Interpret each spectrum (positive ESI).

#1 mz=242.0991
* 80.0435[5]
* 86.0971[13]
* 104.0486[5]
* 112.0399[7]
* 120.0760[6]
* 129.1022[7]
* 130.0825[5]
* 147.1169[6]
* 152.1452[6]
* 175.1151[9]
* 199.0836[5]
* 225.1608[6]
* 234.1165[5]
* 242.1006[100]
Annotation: Composition C9H17NNaO5+; not identified further. Another ion of the same compound would help confirm this. Eluted at 1.7 min.

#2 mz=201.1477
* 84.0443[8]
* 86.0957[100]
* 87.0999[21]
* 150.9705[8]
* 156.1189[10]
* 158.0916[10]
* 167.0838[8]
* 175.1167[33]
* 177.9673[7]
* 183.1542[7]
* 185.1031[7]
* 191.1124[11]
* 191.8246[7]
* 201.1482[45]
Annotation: Small ions: 158.0916 C6H12N3O2+. No confident formula. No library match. Eluted at 1.6 min.

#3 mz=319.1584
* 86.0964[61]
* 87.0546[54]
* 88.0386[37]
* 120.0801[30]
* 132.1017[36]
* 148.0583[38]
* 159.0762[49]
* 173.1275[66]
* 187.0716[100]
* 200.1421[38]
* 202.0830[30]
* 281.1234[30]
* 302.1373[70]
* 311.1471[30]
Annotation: Small ions: 132.1017 C6H14NO2+, 120.0801 C8H10N+, 88.0386 C3H6NO2+, 87.0546 C3H7N2O+, 86.0964 C5H12N+. No confident formula. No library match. Eluted at 1.6 min.

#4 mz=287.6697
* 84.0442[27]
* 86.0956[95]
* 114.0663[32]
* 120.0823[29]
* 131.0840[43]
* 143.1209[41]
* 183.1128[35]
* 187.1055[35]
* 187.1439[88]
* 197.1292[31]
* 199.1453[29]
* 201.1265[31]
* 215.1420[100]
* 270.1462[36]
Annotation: Small ions: 84.0442 C4H6NO+. No confident formula. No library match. Eluted at 1.6 min.

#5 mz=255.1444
* 98.0560[4]
* 125.0726[7]
* 129.1025[4] "C6H13N2O+"
* 136.0878[4]
* 167.1195[6]
* 195.1134[58]
* 196.0916[4]
* 196.1170[4]
* 198.1140[5]
* 235.1442[5]
* 238.1180[100] "C11H16N3O3+"
* 239.1255[10] "C11H17N3O3+•"
* 248.1255[4]
* 255.1411[18]
Annotation: Tentative composition C11H19N4O3+. This scan alone may not settle the call. Eluted at 1.6 min.

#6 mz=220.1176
* 86.0962[2] "C5H12N+"
* 87.0942[1]
* 90.0539[23] "C3H8NO2+"
* 103.0738[2]
* 116.0334[4] "C4H6NO3+"
* 124.0740[1]
* 127.0362[2]
* 173.1294[2]
* 176.1094[2]
* 184.0972[7] "C9H14NO3+"
* 185.1003[1]
* 189.1046[1]
* 202.1066[12] "C9H16NO4+"
* 220.1169[100] "precursor"
Annotation: Tentatively pantothenic acid, CC(C)(CO)C(O)C(=O)NCCC(=O)O or a related isomer (C9H17NO5, [M+H]+). This scan alone may not settle the call. Eluted at 1.7 min.
Structure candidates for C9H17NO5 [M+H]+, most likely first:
- pantothenic acid, CC(C)(CO)C(O)C(=O)NCCC(=O)O 0.32
- other 0.68

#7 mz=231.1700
* 84.0774[5]
* 86.0959[100] "C5H12N+"
* 118.0865[5] "C5H12NO2+"
* 127.0903[3]
* 144.1078[5]
* 170.0673[3]
* 187.1481[4]
* 193.1259[3]
* 198.0982[3]
* 213.1049[4]
* 213.1583[7] "C11H21N2O2+"
* 214.1499[4]
* 223.1153[3]
* 231.1709[74] "precursor"
Annotation: Ion C11H23N2O3+, likely [M+H]+ of C11H22N2O3; structure open. Likely class: Carboxylic acids and derivatives. Eluted at 1.6 min.

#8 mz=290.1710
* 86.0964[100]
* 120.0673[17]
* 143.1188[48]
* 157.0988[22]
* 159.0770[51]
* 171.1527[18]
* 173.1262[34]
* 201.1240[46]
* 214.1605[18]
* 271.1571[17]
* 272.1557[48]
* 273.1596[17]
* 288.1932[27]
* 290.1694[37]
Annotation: Composition C12H24N3O5+; not identified further. This scan alone may not settle the call. Eluted at 1.6 min.

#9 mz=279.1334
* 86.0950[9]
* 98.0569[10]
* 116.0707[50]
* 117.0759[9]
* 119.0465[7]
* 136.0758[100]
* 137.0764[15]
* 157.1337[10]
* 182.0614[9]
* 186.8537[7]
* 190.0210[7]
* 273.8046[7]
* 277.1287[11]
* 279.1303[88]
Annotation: Small ions: 136.0758 C8H10NO+, 116.0707 C5H10NO2+. Ranked ion formulas (unconfirmed): C14H19N2O4+ (score 0.34, explains 29%). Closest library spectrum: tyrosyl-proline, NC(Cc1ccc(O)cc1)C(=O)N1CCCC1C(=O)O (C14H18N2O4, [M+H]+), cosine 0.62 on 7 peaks; too weak to name it. Eluted at 1.7 min.

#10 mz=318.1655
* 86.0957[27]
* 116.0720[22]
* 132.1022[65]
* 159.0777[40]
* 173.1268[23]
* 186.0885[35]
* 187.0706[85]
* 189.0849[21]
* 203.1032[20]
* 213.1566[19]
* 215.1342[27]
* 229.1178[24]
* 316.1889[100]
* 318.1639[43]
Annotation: Composition C13H24N3O6+; not identified further. This scan alone may not settle the call. Eluted at 1.7 min.

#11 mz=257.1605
* 84.0798[7] "C5H10N+"
* 86.0956[39] "C5H12N+"
* 116.0694[19] "C5H10NO2+"
* 132.0987[4]
* 158.0913[6] "C6H12N3O2+"
* 175.1182[17] "C6H15N4O2+"
* 183.1173[5]
* 197.1289[11] "C10H17N2O2+"
* 198.1121[88] "C10H16NO3+"
* 199.1152[6]
* 232.9926[6]
* 242.1507[7]
* 250.1687[4]
* 257.1599[100] "precursor"
Annotation: Ion C11H21N4O3+, likely [M+H]+ of C11H20N4O3; structure open. Likely class: Carboxylic acids and derivatives. This scan alone may not settle the call. Eluted at 1.8 min.
Structure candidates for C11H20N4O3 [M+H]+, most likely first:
- N=C(N)NCCCCC(=O)N1CCCC1C(=O)O (in silico) 0.10
- other 0.90

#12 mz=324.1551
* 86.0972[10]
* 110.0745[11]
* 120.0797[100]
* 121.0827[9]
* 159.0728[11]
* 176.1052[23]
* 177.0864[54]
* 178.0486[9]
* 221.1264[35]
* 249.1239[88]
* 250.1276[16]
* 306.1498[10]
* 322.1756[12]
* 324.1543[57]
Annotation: Tentative composition C15H22N3O5+. Another ion of the same compound would help confirm this. Eluted at 1.6 min.

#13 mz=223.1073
* 83.0844[6] "C6H11+"
* 84.0800[11] "C5H10N+"
* 116.0722[8]
* 120.0800[84] "C8H10N+"
* 129.1089[7]
* 160.0958[5]
* 166.0864[100] "C9H12NO2+"
* 167.0914[11]
* 175.0936[6]
* 177.1027[38] "C10H13N2O+"
* 178.9940[8]
* 183.0880[6]
* 218.1498[7]
* 223.1069[75] "precursor"
Annotation: Tentatively Glycyl-phenylalanine, NCC(=O)NC(Cc1ccccc1)C(=O)O or a related isomer (C11H14N2O3, [M+H]+). Likely class: Carboxylic acids and derivatives. This scan alone may not settle the call. Eluted at 1.7 min.
Structure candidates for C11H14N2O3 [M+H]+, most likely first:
- Glycyl-phenylalanine, NCC(=O)NC(Cc1ccccc1)C(=O)O 0.54
- other 0.46

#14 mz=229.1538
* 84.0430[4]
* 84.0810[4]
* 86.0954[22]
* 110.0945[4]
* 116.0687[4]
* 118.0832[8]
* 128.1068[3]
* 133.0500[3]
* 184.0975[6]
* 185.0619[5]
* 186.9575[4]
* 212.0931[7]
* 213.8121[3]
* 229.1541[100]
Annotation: Tentative composition C11H21N2O3+. This scan alone may not settle the call. Eluted at 1.6 min.

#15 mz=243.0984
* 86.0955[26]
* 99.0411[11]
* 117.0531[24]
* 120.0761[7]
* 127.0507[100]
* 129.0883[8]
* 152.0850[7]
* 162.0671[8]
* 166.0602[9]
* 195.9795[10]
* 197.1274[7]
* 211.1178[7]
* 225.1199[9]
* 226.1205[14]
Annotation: Small ions: 166.0602 C7H8N3O2+. No confident formula. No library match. Eluted at 1.6 min.

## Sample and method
Organism: Mus musculus
Mass spectrometer: maXis
Preparation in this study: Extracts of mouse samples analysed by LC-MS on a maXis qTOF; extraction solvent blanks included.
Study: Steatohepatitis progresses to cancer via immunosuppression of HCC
